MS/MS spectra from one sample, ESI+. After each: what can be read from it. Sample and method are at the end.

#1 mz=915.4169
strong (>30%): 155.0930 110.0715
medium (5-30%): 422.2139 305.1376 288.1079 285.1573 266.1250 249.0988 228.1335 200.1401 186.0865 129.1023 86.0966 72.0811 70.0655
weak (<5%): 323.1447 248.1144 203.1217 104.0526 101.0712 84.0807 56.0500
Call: Fragments with one fitting formula: 155.0930 C6H11N4O+, 129.1023 C6H13N2O+, 110.0715 C5H8N3+, 86.0966 C5H12N+, 72.0811 C4H10N+, 70.0655 C4H8N+. No confident formula. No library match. RT 2.6 min.

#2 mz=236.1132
strong (>30%): 159.0656 [C7H11O4+ loss of C2H7NO2]
medium (5-30%): 120.0809 86.0965 57.0341 [C3H5O+]
weak (<5%): 213.0117 180.1025 177.1030 174.8728 84.0813 72.0811 70.0653
Call: Tentatively triacetin, CC(=O)OCC(COC(C)=O)OC(C)=O or a related isomer (C9H14O6, [M+NH4]+). Confidence 0.55. RT 2.2 min.
Candidates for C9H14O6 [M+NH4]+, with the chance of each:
- 0.39 triacetin, CC(=O)OCC(COC(C)=O)OC(C)=O
- 0.61 none of these

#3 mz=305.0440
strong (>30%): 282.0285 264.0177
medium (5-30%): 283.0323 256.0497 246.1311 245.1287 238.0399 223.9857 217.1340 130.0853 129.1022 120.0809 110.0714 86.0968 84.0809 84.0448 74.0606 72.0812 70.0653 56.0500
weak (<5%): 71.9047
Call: Fragments with one fitting formula: 120.0809 C8H10N+, 86.0968 C5H12N+, 84.0809 C5H10N+, 84.0448 C4H6NO+, 74.0606 C3H8NO+, 72.0812 C4H10N+, 70.0653 C4H8N+, 56.0500 C3H6N+. No confident formula. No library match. RT 1.2 min.

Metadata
Source: Mus musculus
Instrument: Q Exactive
Method: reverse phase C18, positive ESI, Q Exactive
Extract: methanol-water (1:1)
Material: caecum
Project: ABX 3D Mouse Plates 1-16
